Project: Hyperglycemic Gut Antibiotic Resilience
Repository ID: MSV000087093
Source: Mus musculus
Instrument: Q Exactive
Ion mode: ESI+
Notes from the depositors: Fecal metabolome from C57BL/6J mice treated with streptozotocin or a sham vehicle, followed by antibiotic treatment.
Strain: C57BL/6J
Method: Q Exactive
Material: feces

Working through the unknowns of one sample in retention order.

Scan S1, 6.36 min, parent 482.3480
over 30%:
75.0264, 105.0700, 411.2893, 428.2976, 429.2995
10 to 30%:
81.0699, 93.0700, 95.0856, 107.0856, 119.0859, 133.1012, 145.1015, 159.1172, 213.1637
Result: C27H48NO6+; most likely C27H44O6 as [M+NH4]+. No structure assigned. Class: Steroids and steroid derivatives. This scan alone may not settle the call. (p = 0.84).
Assigned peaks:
- m/z 81.0699 C6H9+
- m/z 93.0700 C7H9+
- m/z 95.0856 C7H11+
- m/z 105.0700 C8H9+
- m/z 107.0856 C8H11+
- m/z 119.0859 C9H11+
- m/z 133.1012 C10H13+
- m/z 145.1015 C11H13+
- m/z 159.1172 C12H15+
- m/z 213.1637 C16H21+
- m/z 411.2893 C27H39O3+ (loss of H9NO3)
- m/z 429.2995 C27H41O4+ (loss of 2 H2O + NH3)

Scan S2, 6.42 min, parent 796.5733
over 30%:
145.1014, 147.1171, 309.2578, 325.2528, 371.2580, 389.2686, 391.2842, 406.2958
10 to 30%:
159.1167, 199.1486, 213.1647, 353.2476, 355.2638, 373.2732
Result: Best ion formula, uncertain: C48H78NO8+. (p = 0.72).
Assigned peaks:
- m/z 145.1014 C11H13+
- m/z 147.1171 C11H15+
- m/z 159.1167 C12H15+
- m/z 199.1486 C15H19+
- m/z 213.1647 C16H21+
- m/z 309.2578 C23H33+
- m/z 325.2528 C23H33O+
- m/z 353.2476 C24H33O2+
- m/z 355.2638 C24H35O2+
- m/z 371.2580 C24H35O3+
- m/z 373.2732 C24H37O3+
- m/z 389.2686 C24H37O4+
- m/z 391.2842 C24H39O4+
- m/z 406.2958 C24H40NO4+

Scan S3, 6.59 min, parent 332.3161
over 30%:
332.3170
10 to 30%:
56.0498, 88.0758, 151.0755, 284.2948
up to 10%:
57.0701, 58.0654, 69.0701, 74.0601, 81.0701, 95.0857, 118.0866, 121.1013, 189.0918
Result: Composition C19H42NO3+; not identified further. Class: Organonitrogen compounds. This scan alone may not settle the call. (p = 0.94).
Assigned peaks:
- m/z 56.0498 C3H6N+
- m/z 57.0701 C4H9+
- m/z 58.0654 C3H8N+
- m/z 69.0701 C5H9+
- m/z 74.0601 C3H8NO+
- m/z 81.0701 C6H9+
- m/z 88.0758 C4H10NO+
- m/z 95.0857 C7H11+
- m/z 118.0866 C5H12NO2+
- m/z 121.1013 C9H13+
- m/z 284.2948 C18H38NO+ (loss of CH4O2)
- m/z 332.3170 C19H42NO3+ (precursor)
Structure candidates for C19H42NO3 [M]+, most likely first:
- CCCCCCCCCCCCCCC[N+](O)(CCO)CCO (in silico), p=11%
- not listed, p=89%

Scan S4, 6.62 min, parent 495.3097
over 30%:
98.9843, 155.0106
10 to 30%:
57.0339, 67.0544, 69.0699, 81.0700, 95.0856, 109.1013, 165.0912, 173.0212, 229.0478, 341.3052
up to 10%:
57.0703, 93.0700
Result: C24H48O8P+; most likely C24H47O8P as [M+H]+. No structure assigned. Class: Glycerophospholipids. (p = 0.95).
Assigned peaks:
- m/z 57.0339 C3H5O+
- m/z 57.0703 C4H9+
- m/z 67.0544 C5H7+
- m/z 69.0699 C5H9+
- m/z 81.0700 C6H9+
- m/z 93.0700 C7H9+
- m/z 95.0856 C7H11+
- m/z 98.9843 H4O4P+
- m/z 109.1013 C8H13+
- m/z 155.0106 C3H8O5P+
- m/z 165.0912 C10H13O2+
- m/z 173.0212 C3H10O6P+
- m/z 229.0478 C6H14O7P+
- m/z 341.3052 C21H41O3+

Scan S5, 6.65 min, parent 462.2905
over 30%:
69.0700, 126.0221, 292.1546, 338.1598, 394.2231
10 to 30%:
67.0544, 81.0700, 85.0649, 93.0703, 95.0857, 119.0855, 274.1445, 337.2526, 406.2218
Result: Fragments with one fitting formula: 119.0855 C9H11+, 95.0857 C7H11+, 93.0703 C7H9+, 85.0649 C5H9O+, 81.0700 C6H9+, 69.0700 C5H9+, 67.0544 C5H7+. No confident formula. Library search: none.

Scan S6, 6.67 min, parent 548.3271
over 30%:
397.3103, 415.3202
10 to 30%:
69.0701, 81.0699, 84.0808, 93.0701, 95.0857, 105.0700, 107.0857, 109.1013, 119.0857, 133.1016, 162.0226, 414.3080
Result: Best ion formula, uncertain: C27H50NO8S+. (p = 0.84).
Assigned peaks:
- m/z 69.0701 C5H9+
- m/z 81.0699 C6H9+
- m/z 93.0701 C7H9+
- m/z 95.0857 C7H11+
- m/z 105.0700 C8H9+
- m/z 107.0857 C8H11+
- m/z 109.1013 C8H13+
- m/z 119.0857 C9H11+
- m/z 133.1016 C10H13+
- m/z 162.0226 C5H8NO3S+

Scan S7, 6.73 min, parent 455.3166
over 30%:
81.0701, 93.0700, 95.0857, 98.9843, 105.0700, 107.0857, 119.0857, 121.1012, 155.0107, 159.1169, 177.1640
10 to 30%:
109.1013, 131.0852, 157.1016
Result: Fragments with one fitting formula: 159.1169 C12H15+, 157.1016 C12H13+, 131.0852 C10H11+, 121.1012 C9H13+, 119.0857 C9H11+, 109.1013 C8H13+, 107.0857 C8H11+, 105.0700 C8H9+, 95.0857 C7H11+, 93.0700 C7H9+, 81.0701 C6H9+. No confident formula. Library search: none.

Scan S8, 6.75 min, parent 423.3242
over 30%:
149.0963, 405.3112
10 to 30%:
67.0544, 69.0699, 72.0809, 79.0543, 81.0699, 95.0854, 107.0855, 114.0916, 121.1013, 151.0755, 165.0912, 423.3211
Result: Best ion formula, uncertain: C24H43N2O4+. This scan alone may not settle the call. (p = 0.84).
Assigned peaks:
- m/z 67.0544 C5H7+
- m/z 69.0699 C5H9+
- m/z 72.0809 C4H10N+
- m/z 79.0543 C6H7+
- m/z 81.0699 C6H9+
- m/z 95.0854 C7H11+
- m/z 107.0855 C8H11+
- m/z 114.0916 C6H12NO+
- m/z 121.1013 C9H13+
- m/z 149.0963 C10H13O+
- m/z 151.0755 C9H11O2+
- m/z 165.0912 C10H13O2+
- m/z 405.3112 C24H41N2O3+ (loss of H2O)
- m/z 423.3211 C24H43N2O4+ (precursor)

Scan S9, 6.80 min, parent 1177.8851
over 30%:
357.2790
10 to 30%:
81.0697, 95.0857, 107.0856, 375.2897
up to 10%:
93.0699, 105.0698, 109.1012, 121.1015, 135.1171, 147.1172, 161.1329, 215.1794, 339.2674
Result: Fragments with one fitting formula: 161.1329 C12H17+, 147.1172 C11H15+, 135.1171 C10H15+, 121.1015 C9H13+, 109.1012 C8H13+, 107.0856 C8H11+, 105.0698 C8H9+, 95.0857 C7H11+, 93.0699 C7H9+, 81.0697 C6H9+. No confident formula. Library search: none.

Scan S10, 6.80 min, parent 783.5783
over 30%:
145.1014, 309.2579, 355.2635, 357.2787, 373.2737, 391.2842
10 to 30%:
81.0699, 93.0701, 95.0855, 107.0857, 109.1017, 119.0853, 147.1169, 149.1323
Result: Fragments with one fitting formula: 149.1323 C11H17+, 147.1169 C11H15+, 145.1014 C11H13+, 119.0853 C9H11+, 109.1017 C8H13+, 107.0857 C8H11+, 95.0855 C7H11+, 93.0701 C7H9+, 81.0699 C6H9+. No confident formula. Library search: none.

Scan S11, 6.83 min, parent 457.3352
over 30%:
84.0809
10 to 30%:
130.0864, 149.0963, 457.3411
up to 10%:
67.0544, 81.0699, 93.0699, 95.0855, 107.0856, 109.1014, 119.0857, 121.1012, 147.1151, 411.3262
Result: Fragments with one fitting formula: 149.0963 C10H13O+, 130.0864 C6H12NO2+, 121.1012 C9H13+, 119.0857 C9H11+, 109.1014 C8H13+, 107.0856 C8H11+, 95.0855 C7H11+, 93.0699 C7H9+, 84.0809 C5H10N+, 81.0699 C6H9+, 67.0544 C5H7+. No confident formula. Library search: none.

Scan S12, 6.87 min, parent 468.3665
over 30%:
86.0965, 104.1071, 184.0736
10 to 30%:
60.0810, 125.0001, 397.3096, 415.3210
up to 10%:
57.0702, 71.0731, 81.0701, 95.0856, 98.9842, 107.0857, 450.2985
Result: Fragments with one fitting formula: 104.1071 C5H14NO+, 95.0856 C7H11+, 86.0965 C5H12N+, 81.0701 C6H9+, 60.0810 C3H10N+. No confident formula. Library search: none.

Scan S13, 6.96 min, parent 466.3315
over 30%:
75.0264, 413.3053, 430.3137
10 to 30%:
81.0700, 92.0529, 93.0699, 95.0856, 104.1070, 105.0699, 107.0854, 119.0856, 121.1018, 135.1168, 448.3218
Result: Composition C23H49NO6P+; not identified further. This scan alone may not settle the call.

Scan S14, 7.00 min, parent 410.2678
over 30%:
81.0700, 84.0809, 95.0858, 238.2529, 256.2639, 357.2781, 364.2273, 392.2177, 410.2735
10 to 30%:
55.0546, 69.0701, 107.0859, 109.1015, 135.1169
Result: Fragments with one fitting formula: 135.1169 C10H15+, 109.1015 C8H13+, 107.0859 C8H11+, 95.0858 C7H11+, 84.0809 C5H10N+, 81.0700 C6H9+, 69.0701 C5H9+, 55.0546 C4H7+. No confident formula. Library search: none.

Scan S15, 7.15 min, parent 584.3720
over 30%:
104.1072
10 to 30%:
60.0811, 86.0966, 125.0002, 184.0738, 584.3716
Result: Best ion formula, uncertain: C31H55NO7P+. Class: Glycerophospholipids. (p = 0.78).
Assigned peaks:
- m/z 60.0811 C3H10N+
- m/z 86.0966 C5H12N+
- m/z 104.1072 C5H14NO+
- m/z 125.0002 C2H6O4P+
- m/z 184.0738 C5H15NO4P+
- m/z 584.3716 C31H55NO7P+ (precursor)

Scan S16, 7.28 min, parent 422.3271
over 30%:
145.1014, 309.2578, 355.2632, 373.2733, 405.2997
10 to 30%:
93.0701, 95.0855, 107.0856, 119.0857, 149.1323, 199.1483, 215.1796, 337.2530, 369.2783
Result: [M+NH4]+ of C25H40O4; probably methyl (3alpha)-3-hydroxy-12-oxocholan-24-oate, COC(=O)CCC(C)C1CCC2C3CCC4CC(O)CCC4(C)C3CC(=O)C12C or a near isomer. Class: Steroids and steroid derivatives. (p = 0.89).
Assigned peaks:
- m/z 93.0701 C7H9+
- m/z 95.0855 C7H11+
- m/z 107.0856 C8H11+
- m/z 119.0857 C9H11+
- m/z 145.1014 C11H13+
- m/z 149.1323 C11H17+
- m/z 199.1483 C15H19+
- m/z 215.1796 C16H23+
- m/z 309.2578 C23H33+
- m/z 337.2530 C24H33O+ (loss of CH11NO3)
- m/z 355.2632 C24H35O2+ (loss of CH9NO2)
- m/z 369.2783 C25H37O2+ (loss of 2 H2O + NH3)
- m/z 373.2733 C24H37O3+ (loss of CH7NO)
- m/z 405.2997 C25H41O4+ (loss of NH3)
Structure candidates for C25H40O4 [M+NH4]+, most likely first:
- methyl (3alpha)-3-hydroxy-12-oxocholan-24-oate, COC(=O)CCC(C)C1CCC2C3CCC4CC(O)CCC4(C)C3CC(=O)C12C, p=35%
- COC1CCC2(C)C(CCC3C2CC(=O)C2(C)C(C(C)CCC(=O)O)CCC32)C1, p=9%
- COC(=O)CCC(C)C1CCC2C3CCC4CCCCC4(C)C3C(O)C(=O)C12C, p=3%
- not listed, p=53%

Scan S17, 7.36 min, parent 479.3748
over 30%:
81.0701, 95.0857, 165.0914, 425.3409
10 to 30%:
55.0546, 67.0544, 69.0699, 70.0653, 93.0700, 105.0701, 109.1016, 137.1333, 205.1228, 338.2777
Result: Fragments with one fitting formula: 137.1333 C10H17+, 109.1016 C8H13+, 105.0701 C8H9+, 95.0857 C7H11+, 93.0700 C7H9+, 81.0701 C6H9+, 70.0653 C4H8N+, 69.0699 C5H9+, 67.0544 C5H7+, 55.0546 C4H7+. No confident formula. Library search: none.

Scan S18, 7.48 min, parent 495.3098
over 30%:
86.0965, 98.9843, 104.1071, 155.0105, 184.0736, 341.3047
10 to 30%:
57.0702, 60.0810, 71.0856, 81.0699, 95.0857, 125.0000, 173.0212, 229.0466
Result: Fragments with one fitting formula: 104.1071 C5H14NO+, 95.0857 C7H11+, 86.0965 C5H12N+, 81.0699 C6H9+, 71.0856 C5H11+, 60.0810 C3H10N+, 57.0702 C4H9+. No confident formula. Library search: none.

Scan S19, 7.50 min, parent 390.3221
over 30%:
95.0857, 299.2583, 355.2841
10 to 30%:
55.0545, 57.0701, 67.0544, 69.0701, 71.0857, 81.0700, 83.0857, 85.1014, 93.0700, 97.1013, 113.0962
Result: A weak lead: MG 18:1;O, C21H40O5, [M+NH4]+. (p = 0.67).
Assigned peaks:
- m/z 55.0545 C4H7+
- m/z 57.0701 C4H9+
- m/z 67.0544 C5H7+
- m/z 69.0701 C5H9+
- m/z 71.0857 C5H11+
- m/z 81.0700 C6H9+
- m/z 83.0857 C6H11+
- m/z 85.1014 C6H13+
- m/z 93.0700 C7H9+
- m/z 95.0857 C7H11+
- m/z 97.1013 C7H13+
- m/z 113.0962 C7H13O+
- m/z 299.2583 C18H35O3+ (loss of C3H9NO2)
- m/z 355.2841 C21H39O4+ (loss of H2O + NH3)

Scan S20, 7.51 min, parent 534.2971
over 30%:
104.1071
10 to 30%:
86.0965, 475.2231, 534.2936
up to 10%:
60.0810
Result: Probably LPC 16:0, C24H50NO7P, as [M+K]+. (p = 0.80).
Assigned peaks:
- m/z 60.0810 C3H10N+
- m/z 86.0965 C5H12N+
- m/z 104.1071 C5H14NO+
- m/z 475.2231 C21H41KO7P+ (loss of C3H9N)
- m/z 534.2936 C24H50KNO7P+ (precursor)

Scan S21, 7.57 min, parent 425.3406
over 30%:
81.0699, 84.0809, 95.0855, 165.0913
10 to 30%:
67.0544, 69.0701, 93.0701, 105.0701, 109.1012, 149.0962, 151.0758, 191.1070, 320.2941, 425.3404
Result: Fragments with one fitting formula: 149.0962 C10H13O+, 109.1012 C8H13+, 105.0701 C8H9+, 95.0855 C7H11+, 93.0701 C7H9+, 84.0809 C5H10N+, 81.0699 C6H9+, 69.0701 C5H9+, 67.0544 C5H7+. No confident formula. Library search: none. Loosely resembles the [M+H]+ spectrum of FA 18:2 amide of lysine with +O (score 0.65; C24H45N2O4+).

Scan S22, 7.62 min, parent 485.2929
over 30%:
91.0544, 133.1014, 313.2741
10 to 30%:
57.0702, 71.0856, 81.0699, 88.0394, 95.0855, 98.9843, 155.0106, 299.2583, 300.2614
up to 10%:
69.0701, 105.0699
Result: Best ion formula, uncertain: C29H41O6+. This ion alone may not settle the call. (p = 0.53).
Assigned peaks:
- m/z 57.0702 C4H9+
- m/z 69.0701 C5H9+
- m/z 71.0856 C5H11+
- m/z 81.0699 C6H9+
- m/z 91.0544 C7H7+
- m/z 95.0855 C7H11+
- m/z 105.0699 C8H9+
- m/z 133.1014 C10H13+
- m/z 299.2583 C18H35O3+

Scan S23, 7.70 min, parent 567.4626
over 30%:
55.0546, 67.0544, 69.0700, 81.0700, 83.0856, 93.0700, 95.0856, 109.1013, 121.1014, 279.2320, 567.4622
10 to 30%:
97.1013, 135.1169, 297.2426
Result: Best ion formula, uncertain: C34H63O6+. (p = 0.53).
Assigned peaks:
- m/z 55.0546 C4H7+
- m/z 67.0544 C5H7+
- m/z 69.0700 C5H9+
- m/z 81.0700 C6H9+
- m/z 83.0856 C6H11+
- m/z 93.0700 C7H9+
- m/z 95.0856 C7H11+
- m/z 97.1013 C7H13+
- m/z 109.1013 C8H13+
- m/z 121.1014 C9H13+
- m/z 135.1169 C10H15+
- m/z 279.2320 C18H31O2+
- m/z 297.2426 C18H33O3+
- m/z 567.4622 C34H63O6+ (precursor)

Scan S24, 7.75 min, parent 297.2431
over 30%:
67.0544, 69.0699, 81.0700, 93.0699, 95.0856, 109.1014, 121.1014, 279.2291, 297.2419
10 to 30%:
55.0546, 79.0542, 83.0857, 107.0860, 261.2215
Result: Composition C18H33O3+; not identified further. (p = 1.00).
Assigned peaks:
- m/z 55.0546 C4H7+
- m/z 67.0544 C5H7+
- m/z 69.0699 C5H9+
- m/z 79.0542 C6H7+
- m/z 81.0700 C6H9+
- m/z 83.0857 C6H11+
- m/z 93.0699 C7H9+
- m/z 95.0856 C7H11+
- m/z 107.0860 C8H11+
- m/z 109.1014 C8H13+
- m/z 121.1014 C9H13+
- m/z 261.2215 C18H29O+ (loss of 2 H2O)
- m/z 297.2419 C18H33O3+ (precursor)

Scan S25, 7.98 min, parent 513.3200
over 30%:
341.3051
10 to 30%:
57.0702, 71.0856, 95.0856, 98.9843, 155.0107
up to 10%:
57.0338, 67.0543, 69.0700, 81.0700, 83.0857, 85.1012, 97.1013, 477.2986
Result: Probably LPG 18:0, C24H49O9P, as [M+H]+. (p = 0.71).
Assigned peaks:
- m/z 57.0338 C3H5O+
- m/z 57.0702 C4H9+
- m/z 67.0543 C5H7+
- m/z 69.0700 C5H9+
- m/z 71.0856 C5H11+
- m/z 81.0700 C6H9+
- m/z 83.0857 C6H11+
- m/z 85.1012 C6H13+
- m/z 95.0856 C7H11+
- m/z 97.1013 C7H13+
- m/z 98.9843 H4O4P+
- m/z 155.0107 C3H8O5P+
- m/z 341.3051 C21H41O3+
- m/z 477.2986 C24H46O7P+ (loss of 2 H2O)

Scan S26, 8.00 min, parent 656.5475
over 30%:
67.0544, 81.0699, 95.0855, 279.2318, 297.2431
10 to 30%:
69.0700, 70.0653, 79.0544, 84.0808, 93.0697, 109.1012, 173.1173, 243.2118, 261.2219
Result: Formula candidates: C38H74NO7+, score 0.85. Top candidate: [M+H]+ of C38H73NO7. If C38H74NO7+: assigned ions: 297.2431 C18H33O3+, 279.2318 C18H31O2+, 261.2219 C18H29O+, 243.2118 C18H27+, 173.1173 C9H17O3+, 109.1012 C8H13+, 95.0855 C7H11+, 93.0697 C7H9+, 84.0808 C5H10N+, 81.0699 C6H9+, 79.0544 C6H7+, 70.0653 C4H8N+, 69.0700 C5H9+, 67.0544 C5H7+. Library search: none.

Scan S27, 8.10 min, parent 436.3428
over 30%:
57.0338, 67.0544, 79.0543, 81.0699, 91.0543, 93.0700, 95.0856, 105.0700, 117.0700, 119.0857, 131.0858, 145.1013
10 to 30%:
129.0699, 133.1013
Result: A weak lead: MG 23:5, C26H42O4, [M+NH4]+. (p = 0.64).
Assigned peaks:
- m/z 57.0338 C3H5O+
- m/z 67.0544 C5H7+
- m/z 79.0543 C6H7+
- m/z 81.0699 C6H9+
- m/z 91.0543 C7H7+
- m/z 93.0700 C7H9+
- m/z 95.0856 C7H11+
- m/z 105.0700 C8H9+
- m/z 117.0700 C9H9+
- m/z 119.0857 C9H11+
- m/z 129.0699 C10H9+
- m/z 131.0858 C10H11+
- m/z 133.1013 C10H13+
- m/z 145.1013 C11H13+

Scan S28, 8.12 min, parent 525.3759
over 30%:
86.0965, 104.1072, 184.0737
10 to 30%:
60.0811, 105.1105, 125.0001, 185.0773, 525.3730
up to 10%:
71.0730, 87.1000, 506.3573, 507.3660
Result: Composition C26H55NO7P+; not identified further. Class: Glycerophospholipids. What was isolated is the M+1 isotope of that ion. (p = 0.96)

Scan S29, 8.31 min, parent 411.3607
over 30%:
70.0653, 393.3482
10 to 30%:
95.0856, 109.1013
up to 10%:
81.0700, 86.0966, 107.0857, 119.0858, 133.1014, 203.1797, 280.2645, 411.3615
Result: Formula candidates: C24H47N2O3+, score 0.79. Top candidate: [M+H]+ of C24H46N2O3. If C24H47N2O3+: fragment formulas: 393.3482 C24H45N2O2+, 280.2645 C18H34NO+, 203.1797 C15H23+, 133.1014 C10H13+, 119.0858 C9H11+, 109.1013 C8H13+, 107.0857 C8H11+, 95.0856 C7H11+, 86.0966 C5H12N+, 81.0700 C6H9+, 70.0653 C4H8N+. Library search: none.
